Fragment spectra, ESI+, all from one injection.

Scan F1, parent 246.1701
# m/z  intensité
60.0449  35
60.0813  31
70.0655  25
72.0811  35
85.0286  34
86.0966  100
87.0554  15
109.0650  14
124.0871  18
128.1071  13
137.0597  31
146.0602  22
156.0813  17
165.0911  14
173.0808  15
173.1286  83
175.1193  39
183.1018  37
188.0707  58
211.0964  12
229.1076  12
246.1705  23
Ion formula probably C12H24NO4+. RT = 1.5 min.
Fragment ions: 60.0449 = C2H6NO+; 60.0813 = C3H10N+; 70.0655 = C4H8N+; 72.0811 = C4H10N+; 85.0286 = C4H5O2+; 86.0966 = C5H12N+; 109.0650 = C7H9O+; 128.1071 = C7H14NO+; 165.0911 = C10H13O2+; 173.0808 = C8H13O4+; 183.1018 = C10H15O3+; 246.1705 = C12H24NO4+ (precursor)

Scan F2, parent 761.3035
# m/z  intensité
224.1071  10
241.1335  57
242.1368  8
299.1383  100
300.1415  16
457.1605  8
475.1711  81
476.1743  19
C39H45N4O12+; most likely C39H44N4O12 as [M+H]+. No structure assigned. Likely class: Tetrapyrroles and derivatives. RT = 3.4 min.
Fragment ions: 224.1071 = C15H14NO+; 241.1335 = C15H17N2O+; 299.1383 = C17H19N2O3+; 457.1605 = C23H25N2O8+; 475.1711 = C23H27N2O9+
Ranked candidates for C39H44N4O12 [M+H]+: Bilirubin glucuronide, C=CC1=C(C)C(=Cc2[nH]c(Cc3[nH]c(C=C4NC(=O)C(C)=C4C=C)c(C)c3CCC(=O)O)c(CCC(=O)OC3OC(C(=O)O)C(O)C(O)C3O)c2C)NC1=O (25%); mono(glucosyluronic acid)bilirubin, C=CC1=C(C)C(=Cc2[nH]c(Cc3[nH]c(C=C4NC(=O)C(C)=C4C=C)c(C)c3CCC(=O)OC3OC(C(=O)O)C(O)C(O)C3O)c(CCC(=O)O)c2C)NC1=O (21%); C=CC1=C(C)C(=Cc2[nH]c(Cc3[nH]c(C=C4NC(=O)C(C)=C4C=C)c(C)c3CCC(=O)O)c(CCC(=O)OC3C(O)OC(C(=O)O)C(O)C3O)c2C)NC1=O (6%); none of these (48%)

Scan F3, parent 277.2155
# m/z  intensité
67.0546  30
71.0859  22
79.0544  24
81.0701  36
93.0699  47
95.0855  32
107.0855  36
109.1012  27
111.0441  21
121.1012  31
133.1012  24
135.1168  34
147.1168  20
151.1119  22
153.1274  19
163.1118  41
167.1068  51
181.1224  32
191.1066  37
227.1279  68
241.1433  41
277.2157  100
Ion formula C18H29O2+; adduct and structure open. Possibly formed in the source. RT = 3.0 min.
Fragment ions: 67.0546 = C5H7+; 71.0859 = C5H11+; 79.0544 = C6H7+; 81.0701 = C6H9+; 93.0699 = C7H9+; 95.0855 = C7H11+; 107.0855 = C8H11+; 109.1012 = C8H13+; 111.0441 = C6H7O2+; 121.1012 = C9H13+; 133.1012 = C10H13+; 135.1168 = C10H15+; 147.1168 = C11H15+; 151.1119 = C10H15O+; 153.1274 = C10H17O+; 163.1118 = C11H15O+; 167.1068 = C10H15O2+; 181.1224 = C11H17O2+; 191.1066 = C12H15O2+; 277.2157 = C18H29O2+ (precursor)

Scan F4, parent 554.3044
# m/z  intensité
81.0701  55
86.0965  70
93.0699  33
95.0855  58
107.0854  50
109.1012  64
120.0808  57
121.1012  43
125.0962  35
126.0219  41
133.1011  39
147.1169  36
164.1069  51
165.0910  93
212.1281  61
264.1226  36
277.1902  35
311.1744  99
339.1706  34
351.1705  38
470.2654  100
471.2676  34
By mass alone: 147.1169 C11H15+, 133.1011 C10H13+, 121.1012 C9H13+, 120.0808 C8H10N+, 109.1012 C8H13+, 107.0854 C8H11+, 95.0855 C7H11+, 93.0699 C7H9+, 86.0965 C5H12N+, 81.0701 C6H9+. RT = 2.7 min

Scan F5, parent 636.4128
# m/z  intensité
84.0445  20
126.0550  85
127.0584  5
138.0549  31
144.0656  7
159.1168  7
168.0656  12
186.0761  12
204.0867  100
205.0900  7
Formula candidates: C35H58NO9+ 0.18. By mass alone: 159.1168 C12H15+, 144.0656 C6H10NO3+, 84.0445 C4H6NO+. RT = 3.0 min

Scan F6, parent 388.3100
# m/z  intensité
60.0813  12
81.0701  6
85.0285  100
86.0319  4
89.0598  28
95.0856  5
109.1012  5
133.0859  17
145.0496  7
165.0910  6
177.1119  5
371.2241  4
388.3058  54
By mass alone: 109.1012 C8H13+, 95.0856 C7H11+, 89.0598 C4H9O2+, 85.0285 C4H5O2+, 81.0701 C6H9+, 60.0813 C3H10N+. RT = 3.5 min

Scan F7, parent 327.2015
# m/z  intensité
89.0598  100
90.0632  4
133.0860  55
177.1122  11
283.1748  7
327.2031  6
[M+H]+ of C14H30O8; best candidate, uncertain: heptaethylene glycol, OCCOCCOCCOCCOCCOCCOCCO. Likely class: Organooxygen compounds. RT = 1.4 min.
Fragment ions: 89.0598 = C4H9O2+; 133.0860 = C6H13O3+; 177.1122 = C8H17O4+; 283.1748 = C12H27O7+; 327.2031 = C14H31O8+ (precursor)
Ranked candidates for C14H30O8 [M+H]+: heptaethylene glycol, OCCOCCOCCOCCOCCOCCOCCO (58%); none of these (42%)

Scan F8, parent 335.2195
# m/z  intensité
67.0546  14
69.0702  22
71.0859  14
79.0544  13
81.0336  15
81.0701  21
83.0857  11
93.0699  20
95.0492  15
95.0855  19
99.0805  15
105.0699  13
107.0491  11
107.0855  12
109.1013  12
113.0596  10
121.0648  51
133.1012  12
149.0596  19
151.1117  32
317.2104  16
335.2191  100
Losses from the precursor: H2O to 317.2104. By mass alone: 133.1012 C10H13+, 109.1013 C8H13+, 107.0855 C8H11+, 105.0699 C8H9+, 95.0855 C7H11+, 93.0699 C7H9+, 83.0857 C6H11+, 81.0701 C6H9+, 79.0544 C6H7+, 71.0859 C5H11+, 69.0702 C5H9+, 67.0546 C5H7+. RT = 3.5 min

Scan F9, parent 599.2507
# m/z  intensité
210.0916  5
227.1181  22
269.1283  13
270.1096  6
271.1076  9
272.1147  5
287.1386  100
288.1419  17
Ion formula probably C33H35N4O7+. RT = 3.4 min.
Fragment ions: 210.0916 = C14H12NO+; 227.1181 = C14H15N2O+; 269.1283 = C16H17N2O2+; 270.1096 = C11H16N3O5+; 271.1076 = C15H15N2O3+; 272.1147 = C12H18NO6+; 287.1386 = C16H19N2O3+

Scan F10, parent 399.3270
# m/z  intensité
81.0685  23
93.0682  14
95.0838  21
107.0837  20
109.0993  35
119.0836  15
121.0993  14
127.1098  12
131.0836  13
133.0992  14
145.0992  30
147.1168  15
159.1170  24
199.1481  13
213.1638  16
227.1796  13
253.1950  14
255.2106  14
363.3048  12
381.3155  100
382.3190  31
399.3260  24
Losses from the precursor: H2O to 381.3155, 2 H2O to 363.3048. By mass alone: 159.1170 C12H15+, 147.1168 C11H15+. RT = 3.3 min

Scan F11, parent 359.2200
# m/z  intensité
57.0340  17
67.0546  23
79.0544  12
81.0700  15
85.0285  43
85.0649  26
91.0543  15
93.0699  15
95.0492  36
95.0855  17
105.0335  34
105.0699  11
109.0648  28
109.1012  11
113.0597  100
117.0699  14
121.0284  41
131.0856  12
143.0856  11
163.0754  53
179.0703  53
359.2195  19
Ion formula probably C22H31O4+. This scan alone may not settle the call. RT = 3.7 min.
Fragment ions: 57.0340 = C3H5O+; 67.0546 = C5H7+; 79.0544 = C6H7+; 81.0700 = C6H9+; 85.0285 = C4H5O2+; 85.0649 = C5H9O+; 91.0543 = C7H7+; 93.0699 = C7H9+; 95.0492 = C6H7O+; 95.0855 = C7H11+; 105.0335 = C7H5O+; 105.0699 = C8H9+; 109.0648 = C7H9O+; 109.1012 = C8H13+; 113.0597 = C6H9O2+; 117.0699 = C9H9+; 121.0284 = C7H5O2+; 131.0856 = C10H11+; 143.0856 = C11H11+; 163.0754 = C10H11O2+; 179.0703 = C10H11O3+; 359.2195 = C22H31O4+ (precursor)

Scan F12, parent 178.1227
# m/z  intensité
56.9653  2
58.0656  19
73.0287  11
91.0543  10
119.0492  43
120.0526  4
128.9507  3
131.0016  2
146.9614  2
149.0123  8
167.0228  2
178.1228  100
C11H16NO+; most likely C11H16NO as [M]+. No structure assigned. RT = 1.4 min.
Fragment ions: 58.0656 = C3H8N+; 91.0543 = C7H7+; 119.0492 = C8H7O+; 178.1228 = C11H16NO+ (precursor)
Ranked candidates for C11H16NO [M]+: trimethyl(phenacyl)azanium, C[N+](C)(C)CC(=O)c1ccccc1 (52%); none of these (48%)

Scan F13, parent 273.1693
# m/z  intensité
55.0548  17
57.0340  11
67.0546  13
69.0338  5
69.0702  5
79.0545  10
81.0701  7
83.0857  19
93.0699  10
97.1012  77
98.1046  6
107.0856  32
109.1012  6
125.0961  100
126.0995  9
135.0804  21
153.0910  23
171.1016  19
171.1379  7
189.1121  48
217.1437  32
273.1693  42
C14H25O5+; most likely C14H24O5 as [M+H]+. No structure assigned. RT = 2.8 min.
Fragment ions: 55.0548 = C4H7+; 57.0340 = C3H5O+; 67.0546 = C5H7+; 69.0338 = C4H5O+; 69.0702 = C5H9+; 79.0545 = C6H7+; 81.0701 = C6H9+; 83.0857 = C6H11+; 93.0699 = C7H9+; 97.1012 = C7H13+; 107.0856 = C8H11+; 109.1012 = C8H13+; 125.0961 = C8H13O+; 135.0804 = C9H11O+; 153.0910 = C9H13O2+; 171.1016 = C9H15O3+; 171.1379 = C10H19O2+; 189.1121 = C9H17O4+; 217.1437 = C11H21O4+; 273.1693 = C14H25O5+ (precursor)

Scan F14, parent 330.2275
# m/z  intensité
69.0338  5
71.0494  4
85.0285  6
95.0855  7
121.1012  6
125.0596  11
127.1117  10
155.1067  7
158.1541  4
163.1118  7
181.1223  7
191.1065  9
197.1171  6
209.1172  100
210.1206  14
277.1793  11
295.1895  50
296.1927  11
C17H32NO5+; most likely C17H28O5 as [M+NH4]+. No structure assigned. Some main peaks are unassigned, so the spectrum may be mixed. RT = 2.8 min

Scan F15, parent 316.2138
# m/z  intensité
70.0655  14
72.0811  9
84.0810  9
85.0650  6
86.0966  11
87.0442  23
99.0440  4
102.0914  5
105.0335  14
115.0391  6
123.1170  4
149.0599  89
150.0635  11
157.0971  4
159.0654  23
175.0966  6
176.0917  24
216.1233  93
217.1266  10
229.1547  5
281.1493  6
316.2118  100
C16H30NO5+; most likely C16H29NO5 as [M+H]+. No structure assigned. This scan alone may not settle the call. RT = 1.4 min.
Fragment ions: 70.0655 = C4H8N+; 72.0811 = C4H10N+; 84.0810 = C5H10N+; 85.0650 = C5H9O+; 86.0966 = C5H12N+; 87.0442 = C4H7O2+; 99.0440 = C5H7O2+; 102.0914 = C5H12NO+; 105.0335 = C7H5O+; 115.0391 = C5H7O3+; 123.1170 = C9H15+; 149.0599 = C9H9O2+; 159.0654 = C7H11O4+; 175.0966 = C8H15O4+; 176.0917 = C7H14NO4+; 216.1233 = C10H18NO4+; 316.2118 = C16H30NO5+ (precursor)
Ranked candidates for C16H29NO5 [M+H]+: COC(=O)CCC(=O)OCCN1C(C)(C)CC(O)CC1(C)C (35%); C=C(CC(=O)OC)OOCCN1C(C)(C)CC(O)CC1(C)C (4%); none of these (61%)

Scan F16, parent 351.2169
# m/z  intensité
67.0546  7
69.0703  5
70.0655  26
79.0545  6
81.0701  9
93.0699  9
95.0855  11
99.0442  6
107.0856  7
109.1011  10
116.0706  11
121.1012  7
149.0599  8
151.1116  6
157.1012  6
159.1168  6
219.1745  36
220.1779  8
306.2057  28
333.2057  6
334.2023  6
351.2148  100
Losses from the precursor: H2O to 333.2057, C5H8O4 to 219.1745. By mass alone: 159.1168 C12H15+, 157.1012 C12H13+, 121.1012 C9H13+, 116.0706 C5H10NO2+, 109.1011 C8H13+, 107.0856 C8H11+, 95.0855 C7H11+, 93.0699 C7H9+, 81.0701 C6H9+, 79.0545 C6H7+, 70.0655 C4H8N+, 69.0703 C5H9+, 67.0546 C5H7+. RT = 3.1 min

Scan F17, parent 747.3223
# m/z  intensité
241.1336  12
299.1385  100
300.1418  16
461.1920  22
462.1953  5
[M+H]+ of C39H46N4O11; a weak lead is C=CC1=C(C)C(=Cc2[nH]c(Cc3[nH]c(C=C4NC(=O)C(C)=C4C=C)c(C)c3CCC(=O)OCC3OC(O)C(O)C(O)C3O)c(CCC(=O)O)c2C)NC1=O or something close to it. RT = 3.4 min.
Fragment ions: 241.1336 = C15H17N2O+; 299.1385 = C17H19N2O3+; 461.1920 = C23H29N2O8+
Ranked candidates for C39H46N4O11 [M+H]+: C=CC1=C(C)C(=Cc2[nH]c(Cc3[nH]c(C=C4NC(=O)C(C)=C4C=C)c(C)c3CCC(=O)OCC3OC(O)C(O)C(O)C3O)c(CCC(=O)O)c2C)NC1=O (8%); C=CC1=C(C)C(=Cc2[nH]c(Cc3[nH]c(C=C4NC(=O)C(C)=C4C=C)c(C)c3CCC(=O)O)c(CCC(=O)OC3OC(CO)C(O)C(O)C3O)c2C)NC1=O (8%); C=CC1=C(C)C(=Cc2[nH]c(Cc3[nH]c(C=C4NC(=O)C(C)=C4C=C)c(C)c3CCC(=O)O)c(CCC(=O)OC3C(O)OC(CO)C(O)C3O)c2C)NC1=O (in silico) (3%); none of these (81%)

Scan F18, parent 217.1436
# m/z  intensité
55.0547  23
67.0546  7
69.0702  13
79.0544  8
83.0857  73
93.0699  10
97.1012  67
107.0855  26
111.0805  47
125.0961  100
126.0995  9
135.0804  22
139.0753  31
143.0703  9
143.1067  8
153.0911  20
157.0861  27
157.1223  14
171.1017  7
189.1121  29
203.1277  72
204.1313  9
[M+H]+ of C11H20O4; best candidate, uncertain: Dimethyl azelate, COC(=O)CCCCCCCC(=O)OC. Likely class: Fatty Acyls. RT = 3.5 min.
Fragment ions: 55.0547 = C4H7+; 67.0546 = C5H7+; 69.0702 = C5H9+; 79.0544 = C6H7+; 83.0857 = C6H11+; 93.0699 = C7H9+; 97.1012 = C7H13+; 107.0855 = C8H11+; 111.0805 = C7H11O+; 125.0961 = C8H13O+; 135.0804 = C9H11O+; 139.0753 = C8H11O2+; 143.0703 = C7H11O3+; 143.1067 = C8H15O2+; 153.0911 = C9H13O2+; 157.0861 = C8H13O3+; 157.1223 = C9H17O2+; 171.1017 = C9H15O3+; 189.1121 = C9H17O4+; 203.1277 = C10H19O4+
Ranked candidates for C11H20O4 [M+H]+: Dimethyl azelate, COC(=O)CCCCCCCC(=O)OC (68%); 10-Methoxy-10-oxodecanoic acid, COC(=O)CCCCCCCCC(=O)O (4%); none of these (28%)

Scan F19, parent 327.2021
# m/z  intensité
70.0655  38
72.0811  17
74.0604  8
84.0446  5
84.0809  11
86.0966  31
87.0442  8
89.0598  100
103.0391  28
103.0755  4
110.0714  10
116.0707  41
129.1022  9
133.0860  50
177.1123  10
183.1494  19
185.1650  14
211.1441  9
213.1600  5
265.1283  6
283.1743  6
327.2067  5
Formula candidates: C15H27N4O4+ 0.23. By mass alone: 116.0707 C5H10NO2+, 103.0391 C4H7O3+, 89.0598 C4H9O2+, 87.0442 C4H7O2+, 86.0966 C5H12N+, 84.0809 C5H10N+, 74.0604 C3H8NO+, 72.0811 C4H10N+, 70.0655 C4H8N+. RT = 1.7 min

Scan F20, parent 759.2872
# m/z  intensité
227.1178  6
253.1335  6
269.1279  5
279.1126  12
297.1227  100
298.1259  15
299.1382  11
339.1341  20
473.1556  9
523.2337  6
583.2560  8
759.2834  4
C39H43N4O12+; most likely C39H42N4O12 as [M+H]+. No structure assigned. Likely class: Tetrapyrroles and derivatives. RT = 3.1 min.
Fragment ions: 227.1178 = C14H15N2O+; 253.1335 = C16H17N2O+; 269.1279 = C16H17N2O2+; 279.1126 = C17H15N2O2+; 297.1227 = C17H17N2O3+; 299.1382 = C17H19N2O3+; 339.1341 = C19H19N2O4+; 473.1556 = C23H25N2O9+; 583.2560 = C33H35N4O6+; 759.2834 = C39H43N4O12+ (precursor)

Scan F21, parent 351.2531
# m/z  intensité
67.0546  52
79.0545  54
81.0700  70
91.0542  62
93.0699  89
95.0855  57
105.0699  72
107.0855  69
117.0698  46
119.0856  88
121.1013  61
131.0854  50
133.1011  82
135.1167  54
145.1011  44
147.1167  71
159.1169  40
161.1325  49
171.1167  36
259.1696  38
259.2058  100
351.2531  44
C21H35O4+; most likely C21H34O4 as [M+H]+. No structure assigned. RT = 3.7 min.
Fragment ions: 67.0546 = C5H7+; 79.0545 = C6H7+; 81.0700 = C6H9+; 91.0542 = C7H7+; 93.0699 = C7H9+; 95.0855 = C7H11+; 105.0699 = C8H9+; 107.0855 = C8H11+; 117.0698 = C9H9+; 119.0856 = C9H11+; 121.1013 = C9H13+; 131.0854 = C10H11+; 133.1011 = C10H13+; 135.1167 = C10H15+; 145.1011 = C11H13+; 147.1167 = C11H15+; 159.1169 = C12H15+; 161.1325 = C12H17+; 171.1167 = C13H15+; 259.2058 = C18H27O+; 351.2531 = C21H35O4+ (precursor)

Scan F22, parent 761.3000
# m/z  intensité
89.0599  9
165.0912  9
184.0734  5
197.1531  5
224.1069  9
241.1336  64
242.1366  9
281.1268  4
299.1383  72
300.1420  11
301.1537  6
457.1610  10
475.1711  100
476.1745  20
C39H45N4O12+; most likely C39H44N4O12 as [M+H]+. No structure assigned. Likely class: Tetrapyrroles and derivatives. RT = 3.3 min.
Fragment ions: 89.0599 = C4H9O2+; 165.0912 = C10H13O2+; 197.1531 = C12H21O2+; 224.1069 = C15H14NO+; 241.1336 = C15H17N2O+; 281.1268 = C17H17N2O2+; 299.1383 = C17H19N2O3+; 301.1537 = C17H21N2O3+; 457.1610 = C23H25N2O8+; 475.1711 = C23H27N2O9+
Ranked candidates for C39H44N4O12 [M+H]+: Bilirubin glucuronide, C=CC1=C(C)C(=Cc2[nH]c(Cc3[nH]c(C=C4NC(=O)C(C)=C4C=C)c(C)c3CCC(=O)O)c(CCC(=O)OC3OC(C(=O)O)C(O)C(O)C3O)c2C)NC1=O (25%); mono(glucosyluronic acid)bilirubin, C=CC1=C(C)C(=Cc2[nH]c(Cc3[nH]c(C=C4NC(=O)C(C)=C4C=C)c(C)c3CCC(=O)OC3OC(C(=O)O)C(O)C(O)C3O)c(CCC(=O)O)c2C)NC1=O (21%); C=CC1=C(C)C(=Cc2[nH]c(Cc3[nH]c(C=C4NC(=O)C(C)=C4C=C)c(C)c3CCC(=O)O)c(CCC(=O)OC3C(O)OC(C(=O)O)C(O)C3O)c2C)NC1=O (6%); none of these (48%)

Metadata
Organism or sample type: Homo sapiens
MS platform: Q Exactive
Sample: extract: ethanol-water (9:1); time: day 8; material: feces; method: C18 reverse phase, positive ESI, Q Exactive
Tags: SEED, untargeted metabolomics, fecal
Accession: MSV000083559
